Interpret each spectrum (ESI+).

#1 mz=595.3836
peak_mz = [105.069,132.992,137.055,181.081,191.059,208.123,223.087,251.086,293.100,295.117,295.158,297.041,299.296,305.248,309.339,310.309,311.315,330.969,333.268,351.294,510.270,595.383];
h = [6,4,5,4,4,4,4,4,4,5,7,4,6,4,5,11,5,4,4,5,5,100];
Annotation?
Tentative composition C31H56NaO9+. Another ion of the same compound would help confirm this. Observed at 692 s.

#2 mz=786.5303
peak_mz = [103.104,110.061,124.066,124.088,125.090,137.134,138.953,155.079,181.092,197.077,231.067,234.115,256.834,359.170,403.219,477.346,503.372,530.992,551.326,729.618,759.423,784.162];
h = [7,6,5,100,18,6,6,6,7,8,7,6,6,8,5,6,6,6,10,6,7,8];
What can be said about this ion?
Fragments with one fitting formula: 137.134 C10H17+. No confident formula. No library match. Observed at 803 s.

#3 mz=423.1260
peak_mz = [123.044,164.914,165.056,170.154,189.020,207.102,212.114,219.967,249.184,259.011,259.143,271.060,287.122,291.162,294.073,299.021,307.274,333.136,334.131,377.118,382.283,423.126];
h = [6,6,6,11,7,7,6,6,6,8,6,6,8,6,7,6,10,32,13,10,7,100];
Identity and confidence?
Mass differences fit CH2O2 to 377.118. Formula candidates: C19H23N2O7S+ (score 0.08, explains 81%). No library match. Observed at 1125 s.

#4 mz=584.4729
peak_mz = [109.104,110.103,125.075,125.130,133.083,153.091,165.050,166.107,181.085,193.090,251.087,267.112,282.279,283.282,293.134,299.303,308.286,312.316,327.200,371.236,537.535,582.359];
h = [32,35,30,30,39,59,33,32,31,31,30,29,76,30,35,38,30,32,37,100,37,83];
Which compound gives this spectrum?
Tentative composition C30H66NO9+. A better scan would help confirm this. Observed at 739 s.

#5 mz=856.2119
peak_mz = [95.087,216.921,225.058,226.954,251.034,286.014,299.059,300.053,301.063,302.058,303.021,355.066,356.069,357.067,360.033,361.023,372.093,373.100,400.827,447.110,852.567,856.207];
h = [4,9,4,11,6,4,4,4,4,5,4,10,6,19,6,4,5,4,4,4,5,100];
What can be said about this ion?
Fragments with one fitting formula: 95.087 C7H11+. No confident formula. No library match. Observed at 844 s.

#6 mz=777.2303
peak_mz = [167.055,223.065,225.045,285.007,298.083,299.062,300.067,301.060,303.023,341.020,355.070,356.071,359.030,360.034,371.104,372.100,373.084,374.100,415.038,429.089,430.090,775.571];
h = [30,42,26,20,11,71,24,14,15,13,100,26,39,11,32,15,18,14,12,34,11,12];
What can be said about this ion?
Reads as siloxane background ion. Observed at 763 s.

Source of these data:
Source given for the study: Colostethus panamansis
Acquired on: maXis
Medium: R2A broth
Setting: ventral skin
Extract: ethyl acetate
Study: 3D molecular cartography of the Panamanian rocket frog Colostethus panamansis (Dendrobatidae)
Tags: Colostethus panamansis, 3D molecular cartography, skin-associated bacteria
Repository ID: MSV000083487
